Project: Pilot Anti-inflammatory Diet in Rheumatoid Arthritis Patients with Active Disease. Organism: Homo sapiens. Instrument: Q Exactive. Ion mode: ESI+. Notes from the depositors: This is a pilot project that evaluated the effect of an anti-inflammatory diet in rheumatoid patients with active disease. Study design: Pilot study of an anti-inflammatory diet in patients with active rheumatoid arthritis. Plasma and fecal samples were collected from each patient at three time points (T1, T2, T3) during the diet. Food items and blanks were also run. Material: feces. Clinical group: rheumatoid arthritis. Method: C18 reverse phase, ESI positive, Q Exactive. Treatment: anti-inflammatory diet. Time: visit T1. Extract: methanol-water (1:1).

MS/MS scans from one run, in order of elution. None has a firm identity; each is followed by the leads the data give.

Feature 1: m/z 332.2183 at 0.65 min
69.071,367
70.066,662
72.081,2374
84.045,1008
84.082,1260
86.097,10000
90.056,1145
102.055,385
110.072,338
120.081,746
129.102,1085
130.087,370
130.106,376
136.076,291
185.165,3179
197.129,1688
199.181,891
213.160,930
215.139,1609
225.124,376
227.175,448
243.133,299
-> C15H30N3O5+; most likely C15H29N3O5 as [M+H]+. No structure assigned.
Annotated peaks: 70.066 C4H8N+; 72.081 C4H10N+; 84.045 C4H6NO+; 84.082 C5H10N+; 86.097 C5H12N+; 90.056 C3H8NO2+; 120.081 C8H10N+; 129.102 C6H13N2O+; 185.165 C10H21N2O+; 197.129 C10H17N2O2+; 199.181 C11H23N2O+; 213.160 C11H21N2O2+; 215.139 C10H19N2O3+; 227.175 C12H23N2O2+
Possible structures for C15H29N3O5 [M+H]+ (probability): Ile-Ile-Ser, CCC(C)C(N)C(=O)NC(C(=O)NC(CO)C(=O)O)C(C)CC 0.09; Ile-Leu-Ser, CCC(C)C(N)C(=O)NC(CC(C)C)C(=O)NC(CO)C(=O)O 0.08; Leu-Ile-Ser, CCC(C)C(NC(=O)C(N)CC(C)C)C(=O)NC(CO)C(=O)O 0.07; Leu-Leu-Ser, CC(C)CC(N)C(=O)NC(CC(C)C)C(=O)NC(CO)C(=O)O 0.05; none of these 0.71

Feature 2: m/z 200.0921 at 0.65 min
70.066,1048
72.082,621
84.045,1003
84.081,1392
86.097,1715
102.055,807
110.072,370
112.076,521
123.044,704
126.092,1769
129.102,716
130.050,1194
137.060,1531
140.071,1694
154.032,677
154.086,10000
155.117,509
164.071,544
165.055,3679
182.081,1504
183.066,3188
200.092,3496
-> The ion is C9H14NO4+. This scan alone may not settle the call.
Annotated peaks: 70.066 C4H8N+; 72.082 C4H10N+; 84.045 C4H6NO+; 84.081 C5H10N+; 86.097 C5H12N+; 102.055 C4H8NO2+; 112.076 C6H10NO+; 123.044 C7H7O2+; 126.092 C7H12NO+; 130.050 C5H8NO3+; 137.060 C8H9O2+; 140.071 C7H10NO2+; 154.086 C8H12NO2+; 164.071 C9H10NO2+; 165.055 C9H9O3+; 183.066 C9H11O4+; 200.092 precursor

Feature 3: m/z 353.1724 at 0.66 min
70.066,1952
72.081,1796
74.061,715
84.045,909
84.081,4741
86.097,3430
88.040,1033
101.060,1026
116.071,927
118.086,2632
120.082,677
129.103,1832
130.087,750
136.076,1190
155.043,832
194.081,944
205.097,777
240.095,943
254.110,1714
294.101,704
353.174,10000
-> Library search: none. Ranked ion formulas (unconfirmed): C18H21N6O2+ (86% of fragment height). Losses from the precursor: C3H9N to 294.101. Fragments with one fitting formula: 130.087 C6H12NO2+, 129.103 C6H13N2O+, 120.082 C8H10N+, 118.086 C5H12NO2+, 116.071 C5H10NO2+, 101.060 C5H9O2+, 88.040 C3H6NO2+, 86.097 C5H12N+, 84.081 C5H10N+, 84.045 C4H6NO+, 74.061 C3H8NO+, 72.081 C4H10N+, 70.066 C4H8N+.

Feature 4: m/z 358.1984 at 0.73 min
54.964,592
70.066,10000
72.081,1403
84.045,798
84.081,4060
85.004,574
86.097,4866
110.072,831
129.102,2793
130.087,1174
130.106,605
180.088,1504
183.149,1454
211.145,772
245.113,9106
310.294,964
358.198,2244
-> [M+H]+ of C16H27N3O6; a weak lead is Ile-Pro-Glu, CCC(C)C(N)C(=O)N1CCCC1C(=O)NC(CCC(=O)O)C(=O)O or something close to it.
Annotated peaks: 70.066 C4H8N+; 72.081 C4H10N+; 84.045 C4H6NO+; 84.081 C5H10N+; 85.004 C2HN2O2+; 86.097 C5H12N+; 110.072 C5H8N3+; 129.102 C6H13N2O+; 130.087 C6H12NO2+; 180.088 C6H14NO5+; 183.149 C10H19N2O+; 211.145 C11H19N2O2+; 245.113 C10H17N2O5+; 358.198 precursor
Possible structures for C16H27N3O6 [M+H]+ (probability): Ile-Pro-Glu, CCC(C)C(N)C(=O)N1CCCC1C(=O)NC(CCC(=O)O)C(=O)O 0.13; Leu-Pro-Glu, CC(C)CC(N)C(=O)N1CCCC1C(=O)NC(CCC(=O)O)C(=O)O 0.10; none of these 0.77

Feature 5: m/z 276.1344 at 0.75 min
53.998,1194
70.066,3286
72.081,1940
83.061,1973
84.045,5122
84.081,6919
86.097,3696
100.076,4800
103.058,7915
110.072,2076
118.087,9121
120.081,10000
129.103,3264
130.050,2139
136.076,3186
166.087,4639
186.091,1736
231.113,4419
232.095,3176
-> [M+H]+ of C14H17N3O3; a weak lead is tryptophylalanine, CC(NC(=O)C(N)Cc1c[nH]c2ccccc12)C(=O)O or something close to it. This scan alone may not settle the call.
Annotated peaks: 53.998 C2NO+; 70.066 C4H8N+; 72.081 C4H10N+; 83.061 C4H7N2+; 84.045 C4H6NO+; 84.081 C5H10N+; 86.097 C5H12N+; 100.076 C5H10NO+; 110.072 C5H8N3+; 118.087 C5H12NO2+; 120.081 C8H10N+; 129.103 C6H13N2O+; 130.050 C5H8NO3+; 136.076 C8H10NO+; 166.087 C9H12NO2+; 186.091 C12H12NO+; 231.113 C13H15N2O2+
Possible structures for C14H17N3O3 [M+H]+ (probability): tryptophylalanine, CC(NC(=O)C(N)Cc1c[nH]c2ccccc12)C(=O)O 0.58; Alanyl-tryptophan, CC(N)C(=O)NC(Cc1c[nH]c2ccccc12)C(=O)O 0.04; none of these 0.38

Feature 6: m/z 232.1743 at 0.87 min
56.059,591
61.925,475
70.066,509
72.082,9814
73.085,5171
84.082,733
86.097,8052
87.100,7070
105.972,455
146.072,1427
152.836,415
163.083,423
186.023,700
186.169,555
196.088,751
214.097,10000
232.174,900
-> The ion is C11H23N2O3+. The selected precursor is its M+1 isotope peak.

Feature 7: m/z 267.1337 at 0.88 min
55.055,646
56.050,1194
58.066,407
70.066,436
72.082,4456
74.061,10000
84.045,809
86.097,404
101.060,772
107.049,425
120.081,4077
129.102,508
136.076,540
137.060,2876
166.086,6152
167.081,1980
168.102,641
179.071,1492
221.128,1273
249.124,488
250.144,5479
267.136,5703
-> Likely H-Thr-Phe-OH, CC(O)C(N)C(=O)NC(Cc1ccccc1)C(=O)O or a close isomer (C13H18N2O4, [M+H]+).
Annotated peaks: 55.055 C4H7+; 56.050 C3H6N+; 58.066 C3H8N+; 70.066 C4H8N+; 72.082 C4H10N+; 74.061 C3H8NO+; 84.045 C4H6NO+; 86.097 C5H12N+; 101.060 C5H9O2+; 107.049 C7H7O+; 120.081 C8H10N+; 129.102 C6H13N2O+; 136.076 C8H10NO+; 137.060 C8H9O2+; 166.086 C9H12NO2+; 167.081 C8H11N2O2+; 168.102 C9H14NO2+; 179.071 C10H11O3+; 221.128 C12H17N2O2+; 249.124 C13H17N2O3+; 267.136 precursor
Possible structures for C13H18N2O4 [M+H]+ (probability): H-Thr-Phe-OH, CC(O)C(N)C(=O)NC(Cc1ccccc1)C(=O)O 0.81; none of these 0.19

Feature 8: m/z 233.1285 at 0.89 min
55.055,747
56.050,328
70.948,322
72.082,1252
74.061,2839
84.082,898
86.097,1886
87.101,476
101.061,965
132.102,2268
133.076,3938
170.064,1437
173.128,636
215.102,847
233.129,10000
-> The ion is C13H17N2O2+. This scan alone may not settle the call.
Annotated peaks: 55.055 C4H7+; 56.050 C3H6N+; 72.082 C4H10N+; 74.061 C3H8NO+; 84.082 C5H10N+; 86.097 C5H12N+; 101.061 C5H9O2+; 133.076 C8H9N2+; 233.129 precursor

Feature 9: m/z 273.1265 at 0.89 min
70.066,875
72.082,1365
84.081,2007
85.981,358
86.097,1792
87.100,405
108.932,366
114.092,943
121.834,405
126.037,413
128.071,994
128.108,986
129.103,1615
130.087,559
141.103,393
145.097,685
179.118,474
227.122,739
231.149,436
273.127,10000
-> Best ion formula, uncertain: C12H21N2O3S+.
Annotated peaks: 70.066 C4H8N+; 72.082 C4H10N+; 84.081 C5H10N+; 86.097 C5H12N+; 114.092 C6H12NO+; 126.037 C6H8NS+; 128.071 C6H10NO2+; 128.108 C7H14NO+; 129.103 C6H13N2O+; 130.087 C6H12NO2+; 141.103 C7H13N2O+; 145.097 C6H13N2O2+; 179.118 C10H15N2O+; 227.122 C11H19N2OS+; 273.127 precursor

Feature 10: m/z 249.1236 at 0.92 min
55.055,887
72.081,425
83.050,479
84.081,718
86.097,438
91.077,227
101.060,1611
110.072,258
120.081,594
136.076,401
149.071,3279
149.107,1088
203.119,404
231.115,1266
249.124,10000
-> C13H17N2O3+; most likely C13H16N2O3 as [M+H]+. No structure assigned.
Annotated peaks: 55.055 C4H7+; 72.081 C4H10N+; 83.050 C5H7O+; 84.081 C5H10N+; 86.097 C5H12N+; 101.060 C5H9O2+; 120.081 C8H10N+; 136.076 C8H10NO+; 149.071 C8H9N2O+; 149.107 C9H13N2+; 203.119 C12H15N2O+; 249.124 precursor

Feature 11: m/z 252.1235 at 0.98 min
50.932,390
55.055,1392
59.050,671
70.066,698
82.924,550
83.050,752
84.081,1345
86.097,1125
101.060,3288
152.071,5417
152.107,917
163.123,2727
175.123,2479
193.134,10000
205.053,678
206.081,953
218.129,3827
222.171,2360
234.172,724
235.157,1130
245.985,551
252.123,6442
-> Best ion formula, uncertain: C13H18NO4+. This spectrum alone may not be enough to confirm it.

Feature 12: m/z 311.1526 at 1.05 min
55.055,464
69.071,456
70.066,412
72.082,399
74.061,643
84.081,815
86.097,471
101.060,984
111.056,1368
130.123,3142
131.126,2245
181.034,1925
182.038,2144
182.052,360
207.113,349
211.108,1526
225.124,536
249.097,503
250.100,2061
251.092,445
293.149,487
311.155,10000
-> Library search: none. No confident formula. Fragments with one fitting formula: 130.123 C7H16NO+, 111.056 C5H7N2O+, 101.060 C5H9O2+, 86.097 C5H12N+, 84.081 C5H10N+, 74.061 C3H8NO+, 72.082 C4H10N+, 70.066 C4H8N+, 69.071 C5H9+, 55.055 C4H7+.

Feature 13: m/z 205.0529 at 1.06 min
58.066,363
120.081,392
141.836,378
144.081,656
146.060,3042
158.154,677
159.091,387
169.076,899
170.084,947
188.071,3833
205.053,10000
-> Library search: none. No confident formula. Losses from the precursor: HCl to 169.076. Fragments with one fitting formula: 144.081 C10H10N+.

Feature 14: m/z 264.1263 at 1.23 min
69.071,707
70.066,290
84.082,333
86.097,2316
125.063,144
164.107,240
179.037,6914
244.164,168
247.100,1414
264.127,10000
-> [M+H]+ of C14H18ClN3, probably Didesethyl Chloroquine, CC(CCCN)Nc1ccnc2cc(Cl)ccc12.
Annotated peaks: 69.071 C5H9+; 70.066 C4H8N+; 84.082 C5H10N+; 86.097 C5H12N+ from *C(C)CCCN; 179.037 C9H8ClN2+ from *Nc1ccnc2cc(Cl)ccc12; 247.100 C14H16ClN2+; 264.127 precursor
Possible structures for C14H18ClN3 [M+H]+ (probability): Didesethyl Chloroquine, CC(CCCN)Nc1ccnc2cc(Cl)ccc12 0.84; none of these 0.16

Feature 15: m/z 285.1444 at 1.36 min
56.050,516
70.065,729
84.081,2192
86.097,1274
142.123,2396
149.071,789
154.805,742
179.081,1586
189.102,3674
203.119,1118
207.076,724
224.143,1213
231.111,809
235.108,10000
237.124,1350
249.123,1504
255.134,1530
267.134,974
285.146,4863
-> Best ion formula, uncertain: C13H21N2O5+.
Annotated peaks: 56.050 C3H6N+; 70.065 C4H8N+; 84.081 C5H10N+; 86.097 C5H12N+; 142.123 C8H16NO+; 149.071 C8H9N2O+; 189.102 C11H13N2O+; 203.119 C12H15N2O+; 207.076 C10H11N2O3+; 235.108 C12H15N2O3+; 237.124 C12H17N2O3+; 249.123 C13H17N2O3+; 255.134 C12H19N2O4+; 267.134 C13H19N2O4+; 285.146 precursor

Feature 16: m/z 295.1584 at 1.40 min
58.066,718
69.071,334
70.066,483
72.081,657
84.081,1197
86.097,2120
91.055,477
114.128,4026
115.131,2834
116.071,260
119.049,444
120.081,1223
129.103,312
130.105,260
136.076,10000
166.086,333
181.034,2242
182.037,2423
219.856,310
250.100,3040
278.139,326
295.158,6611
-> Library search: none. No confident formula. Losses from the precursor: C2H7N to 250.100. Fragments with one fitting formula: 136.076 C8H10NO+, 120.081 C8H10N+, 114.128 C7H16N+, 86.097 C5H12N+, 84.081 C5H10N+, 72.081 C4H10N+, 58.066 C3H8N+.

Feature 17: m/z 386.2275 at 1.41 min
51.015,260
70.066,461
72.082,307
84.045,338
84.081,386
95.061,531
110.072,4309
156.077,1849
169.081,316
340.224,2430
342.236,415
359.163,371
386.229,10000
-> Best ion formula, uncertain: C18H32N3O6+.
Annotated peaks: 70.066 C4H8N+; 72.082 C4H10N+; 84.045 C4H6NO+; 84.081 C5H10N+; 95.061 C5H7N2+; 110.072 C5H8N3+; 156.077 C6H10N3O2+; 340.224 C17H30N3O4+; 386.229 precursor

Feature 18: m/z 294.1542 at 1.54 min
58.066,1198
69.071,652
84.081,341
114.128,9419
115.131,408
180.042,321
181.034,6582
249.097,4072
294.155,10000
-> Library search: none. No confident formula. Losses from the precursor: C2H7N to 249.097. Fragments with one fitting formula: 114.128 C7H16N+, 69.071 C5H9+.

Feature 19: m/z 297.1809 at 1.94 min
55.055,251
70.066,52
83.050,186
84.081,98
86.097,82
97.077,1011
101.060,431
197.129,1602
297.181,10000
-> Best ion formula, uncertain: C15H25N2O4+.
Annotated peaks: 55.055 C4H7+; 83.050 C5H7O+; 84.081 C5H10N+; 86.097 C5H12N+; 97.077 C5H9N2+; 101.060 C5H9O2+; 197.129 C10H17N2O2+; 297.181 precursor

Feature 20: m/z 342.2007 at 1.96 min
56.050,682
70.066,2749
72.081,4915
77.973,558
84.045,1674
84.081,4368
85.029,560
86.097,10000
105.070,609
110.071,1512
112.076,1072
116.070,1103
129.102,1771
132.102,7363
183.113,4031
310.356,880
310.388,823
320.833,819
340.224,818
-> C16H28N3O5+; most likely C16H27N3O5 as [M+H]+. No structure assigned.
Annotated peaks: 56.050 C3H6N+; 70.066 C4H8N+; 72.081 C4H10N+; 84.045 C4H6NO+; 84.081 C5H10N+; 85.029 C4H5O2+; 86.097 C5H12N+; 105.070 C8H9+; 110.071 C5H8N3+; 112.076 C6H10NO+; 116.070 C5H10NO2+; 129.102 C6H13N2O+; 132.102 C6H14NO2+; 183.113 C9H15N2O2+
Possible structures for C16H27N3O5 [M+H]+ (probability): CC(C)CC(NC(=O)C(NC(=O)C1CCC(=O)N1)C(C)C)C(=O)O (in silico) 0.09; CCC(C)C(NC(=O)C(NC(=O)C1CCC(=O)N1)C(C)C)C(=O)O (in silico) 0.04; none of these 0.87

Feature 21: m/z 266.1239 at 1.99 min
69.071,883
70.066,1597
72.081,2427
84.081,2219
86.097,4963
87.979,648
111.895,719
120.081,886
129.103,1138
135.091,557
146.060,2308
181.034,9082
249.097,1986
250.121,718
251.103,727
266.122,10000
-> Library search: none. No confident formula. Losses from the precursor: NH3 to 249.097. Fragments with one fitting formula: 129.103 C6H13N2O+, 86.097 C5H12N+, 84.081 C5H10N+, 72.081 C4H10N+, 70.066 C4H8N+, 69.071 C5H9+.

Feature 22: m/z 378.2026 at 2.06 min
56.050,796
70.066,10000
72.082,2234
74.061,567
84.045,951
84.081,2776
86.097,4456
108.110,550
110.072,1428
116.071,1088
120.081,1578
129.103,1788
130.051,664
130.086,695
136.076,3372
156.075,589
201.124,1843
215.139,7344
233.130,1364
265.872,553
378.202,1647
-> [M+H]+ of C19H27N3O5; a weak lead is Tyr-Pro-Val, CC(C)C(NC(=O)C1CCCN1C(=O)C(N)Cc1ccc(O)cc1)C(=O)O or something close to it.
Annotated peaks: 56.050 C3H6N+; 70.066 C4H8N+; 72.082 C4H10N+; 74.061 C3H8NO+; 84.045 C4H6NO+; 84.081 C5H10N+; 86.097 C5H12N+; 110.072 C5H8N3+; 116.071 C5H10NO2+; 120.081 C8H10N+; 129.103 C6H13N2O+; 130.051 C5H8NO3+; 130.086 C6H12NO2+; 136.076 C8H10NO+; 201.124 C9H17N2O3+; 215.139 C10H19N2O3+; 233.130 C13H17N2O2+; 378.202 precursor
Possible structures for C19H27N3O5 [M+H]+ (probability): Tyr-Pro-Val, CC(C)C(NC(=O)C1CCCN1C(=O)C(N)Cc1ccc(O)cc1)C(=O)O 0.63; Pro-Tyr-Val, CC(C)C(NC(=O)C(Cc1ccc(O)cc1)NC(=O)C1CCCN1)C(=O)O 0.03; none of these 0.34
